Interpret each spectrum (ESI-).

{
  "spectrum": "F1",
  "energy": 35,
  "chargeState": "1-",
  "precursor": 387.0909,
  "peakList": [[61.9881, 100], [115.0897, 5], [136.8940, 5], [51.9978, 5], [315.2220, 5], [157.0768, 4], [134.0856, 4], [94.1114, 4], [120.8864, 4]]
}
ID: No confident match or formula. Retention 310 s.

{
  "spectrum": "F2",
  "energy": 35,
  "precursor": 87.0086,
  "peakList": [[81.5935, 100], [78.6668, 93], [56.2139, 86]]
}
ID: Composition C3H3O3-; not identified further. Possibly formed in the source. Some main peaks are unassigned, so the spectrum may be mixed. Retention 310 s.

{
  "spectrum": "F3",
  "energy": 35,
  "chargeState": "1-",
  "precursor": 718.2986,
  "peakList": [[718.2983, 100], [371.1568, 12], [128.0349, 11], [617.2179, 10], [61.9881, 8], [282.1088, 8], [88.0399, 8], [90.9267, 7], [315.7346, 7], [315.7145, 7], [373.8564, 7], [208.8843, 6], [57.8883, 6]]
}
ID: Composition C29H45N6O15-; not identified further. The selected precursor is its M+1 isotope peak. Estimated probability 0.92. Retention 312 s.

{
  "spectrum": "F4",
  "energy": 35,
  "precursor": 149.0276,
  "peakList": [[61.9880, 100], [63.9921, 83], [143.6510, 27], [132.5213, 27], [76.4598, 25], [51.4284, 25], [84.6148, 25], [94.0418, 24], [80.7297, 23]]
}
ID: Best ion formula, uncertain: C5H9O3S-. This scan alone may not settle the call. Some main peaks are unassigned, so the spectrum may be mixed. Retention 312 s.

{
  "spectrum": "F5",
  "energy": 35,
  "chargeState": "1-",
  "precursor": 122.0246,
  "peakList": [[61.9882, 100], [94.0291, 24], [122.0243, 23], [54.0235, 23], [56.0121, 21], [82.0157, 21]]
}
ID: Composition C6H4NO2-; not identified further. This scan alone may not settle the call. Some main peaks are unassigned, so the spectrum may be mixed. Retention 312 s.

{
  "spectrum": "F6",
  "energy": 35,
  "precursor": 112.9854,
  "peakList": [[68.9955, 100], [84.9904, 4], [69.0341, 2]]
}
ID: [M-H]- of C2HF3O2, probably Trifluoroacetic acid, O=C(O)C(F)(F)F. Class: Carboxylic acids and derivatives. Estimated probability 0.81. Retention 313 s.
Structure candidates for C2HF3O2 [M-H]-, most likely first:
  81% Trifluoroacetic acid, O=C(O)C(F)(F)F
  19% something else
Peaks:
  84.9904 CF3O- (CO lost)
  68.9955 CF3- (CO2 lost)

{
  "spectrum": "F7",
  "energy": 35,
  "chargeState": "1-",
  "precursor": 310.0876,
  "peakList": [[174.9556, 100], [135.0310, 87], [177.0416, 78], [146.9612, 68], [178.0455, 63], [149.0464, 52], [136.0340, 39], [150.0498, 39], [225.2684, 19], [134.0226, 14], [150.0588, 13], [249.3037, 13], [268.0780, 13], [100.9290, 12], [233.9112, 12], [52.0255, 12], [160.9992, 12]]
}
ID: Composition C12H13N4O6-; not identified further. The selected precursor is its M+1 isotope peak. Retention 314 s.

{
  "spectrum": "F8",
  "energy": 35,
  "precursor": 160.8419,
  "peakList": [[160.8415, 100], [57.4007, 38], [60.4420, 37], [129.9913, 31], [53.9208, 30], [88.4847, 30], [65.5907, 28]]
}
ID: Reads as inorganic or metal-containing ion. This scan alone may not settle the call. Estimated probability 0.77. Retention 314 s.

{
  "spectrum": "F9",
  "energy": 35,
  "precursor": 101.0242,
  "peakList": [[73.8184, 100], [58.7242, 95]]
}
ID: Composition C4H5O3-; not identified further. Possibly formed in the source. Some main peaks are unassigned, so the spectrum may be mixed. Retention 316 s.

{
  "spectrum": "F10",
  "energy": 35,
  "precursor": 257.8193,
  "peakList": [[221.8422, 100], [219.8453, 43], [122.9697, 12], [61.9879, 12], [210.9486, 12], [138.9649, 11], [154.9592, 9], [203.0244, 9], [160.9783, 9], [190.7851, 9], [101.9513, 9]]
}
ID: Reads as inorganic or metal-containing ion. This scan alone may not settle the call. Estimated probability 0.78. Retention 316 s.

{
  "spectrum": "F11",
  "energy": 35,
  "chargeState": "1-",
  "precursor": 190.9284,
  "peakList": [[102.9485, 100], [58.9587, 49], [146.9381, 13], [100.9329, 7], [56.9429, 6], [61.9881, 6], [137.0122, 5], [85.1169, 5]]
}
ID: Reads as inorganic or metal-containing ion. Estimated probability 0.80. Retention 317 s.

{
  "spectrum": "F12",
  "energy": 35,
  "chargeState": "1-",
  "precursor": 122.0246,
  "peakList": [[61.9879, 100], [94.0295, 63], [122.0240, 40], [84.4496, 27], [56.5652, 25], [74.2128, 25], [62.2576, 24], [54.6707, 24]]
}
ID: Best ion formula, uncertain: C6H4NO2-. Some main peaks are unassigned, so the spectrum may be mixed. Retention 317 s.

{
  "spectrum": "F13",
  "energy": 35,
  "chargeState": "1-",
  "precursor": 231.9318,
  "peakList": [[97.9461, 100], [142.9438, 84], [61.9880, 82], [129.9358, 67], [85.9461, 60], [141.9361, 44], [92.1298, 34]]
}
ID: Reads as inorganic or metal-containing ion. Estimated probability 0.80. Retention 317 s.

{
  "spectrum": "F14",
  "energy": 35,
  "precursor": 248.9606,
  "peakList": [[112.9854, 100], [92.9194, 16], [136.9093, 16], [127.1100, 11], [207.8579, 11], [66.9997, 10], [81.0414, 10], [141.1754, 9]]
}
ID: Reads as inorganic or metal-containing ion. This scan alone may not settle the call. Estimated probability 0.78. Retention 317 s.

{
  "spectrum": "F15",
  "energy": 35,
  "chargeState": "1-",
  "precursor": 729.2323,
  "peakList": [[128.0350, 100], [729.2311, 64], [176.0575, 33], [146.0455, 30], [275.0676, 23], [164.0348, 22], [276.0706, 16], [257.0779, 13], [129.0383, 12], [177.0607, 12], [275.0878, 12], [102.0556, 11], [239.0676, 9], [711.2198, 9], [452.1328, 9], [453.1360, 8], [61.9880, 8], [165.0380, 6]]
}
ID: Ion C30H34N9O13-, likely [M-H]- of C30H35N9O13; structure open. The selected precursor is its M+1 isotope peak. Estimated probability 0.91. Retention 318 s.

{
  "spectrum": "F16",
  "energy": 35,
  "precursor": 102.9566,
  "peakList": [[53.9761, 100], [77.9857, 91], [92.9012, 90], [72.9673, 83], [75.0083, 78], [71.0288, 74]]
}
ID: Reads as inorganic or metal-containing ion. Estimated probability 0.65. Retention 318 s.

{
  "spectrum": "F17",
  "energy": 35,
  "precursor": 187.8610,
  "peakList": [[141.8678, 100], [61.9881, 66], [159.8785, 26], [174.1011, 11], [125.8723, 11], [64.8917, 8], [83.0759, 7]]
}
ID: Reads as inorganic or metal-containing ion. Estimated probability 0.80. Retention 319 s.

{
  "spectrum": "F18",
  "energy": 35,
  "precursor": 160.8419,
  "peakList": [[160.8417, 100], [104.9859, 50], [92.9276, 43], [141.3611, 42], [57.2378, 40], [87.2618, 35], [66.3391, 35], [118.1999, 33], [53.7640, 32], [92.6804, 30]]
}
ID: Reads as inorganic or metal-containing ion. This scan alone may not settle the call. Estimated probability 0.78. Retention 319 s.

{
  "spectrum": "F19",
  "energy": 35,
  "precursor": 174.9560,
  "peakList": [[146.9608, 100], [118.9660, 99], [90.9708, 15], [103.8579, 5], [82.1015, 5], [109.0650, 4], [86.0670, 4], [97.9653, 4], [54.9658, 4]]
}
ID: Likely calcium adduct ion: CaC3H3O6-. Estimated probability 0.89. Retention 320 s.

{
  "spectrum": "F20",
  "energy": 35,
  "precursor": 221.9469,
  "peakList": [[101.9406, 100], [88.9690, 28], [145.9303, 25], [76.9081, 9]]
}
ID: Reads as metal adduct ion. Estimated probability 0.60. Retention 321 s.

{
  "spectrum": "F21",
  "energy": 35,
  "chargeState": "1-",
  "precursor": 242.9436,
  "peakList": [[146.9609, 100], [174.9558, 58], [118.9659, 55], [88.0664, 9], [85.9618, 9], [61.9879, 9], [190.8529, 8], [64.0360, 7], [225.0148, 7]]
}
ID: Reads as inorganic or metal-containing ion. This scan alone may not settle the call. Estimated probability 0.78. Retention 321 s.

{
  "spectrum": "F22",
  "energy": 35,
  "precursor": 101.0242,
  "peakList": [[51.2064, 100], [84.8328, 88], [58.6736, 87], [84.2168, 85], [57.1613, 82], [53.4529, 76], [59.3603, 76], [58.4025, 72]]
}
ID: Composition C4H5O3-; not identified further. Possibly formed in the source. Some main peaks are unassigned, so the spectrum may be mixed. Retention 322 s.

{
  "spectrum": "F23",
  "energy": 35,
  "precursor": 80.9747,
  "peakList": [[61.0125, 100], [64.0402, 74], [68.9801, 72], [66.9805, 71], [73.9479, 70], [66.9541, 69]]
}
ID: Reads as inorganic or metal-containing ion. Estimated probability 0.65. Retention 323 s.

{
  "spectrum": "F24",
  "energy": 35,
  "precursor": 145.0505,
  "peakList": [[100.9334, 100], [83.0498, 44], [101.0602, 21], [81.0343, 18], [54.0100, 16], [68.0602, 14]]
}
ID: Composition C6H9O4-; not identified further. Some main peaks are unassigned, so the spectrum may be mixed. Retention 323 s.

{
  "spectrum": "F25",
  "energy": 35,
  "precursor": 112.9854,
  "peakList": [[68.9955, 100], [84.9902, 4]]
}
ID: [M-H]- of C2HF3O2, probably Trifluoroacetic acid, O=C(O)C(F)(F)F. Class: Carboxylic acids and derivatives. Estimated probability 0.81. Retention 324 s.
Structure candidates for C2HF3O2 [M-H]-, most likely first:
  81% Trifluoroacetic acid, O=C(O)C(F)(F)F
  19% something else
Peaks:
  68.9955 CF3- (CO2 lost)

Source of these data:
Organism: Vibrio cholerae
MS platform: Thermo Fusion Orbitrap
Method: rp neg
Material: bacterial cells
Strain: N16961 background
Sample: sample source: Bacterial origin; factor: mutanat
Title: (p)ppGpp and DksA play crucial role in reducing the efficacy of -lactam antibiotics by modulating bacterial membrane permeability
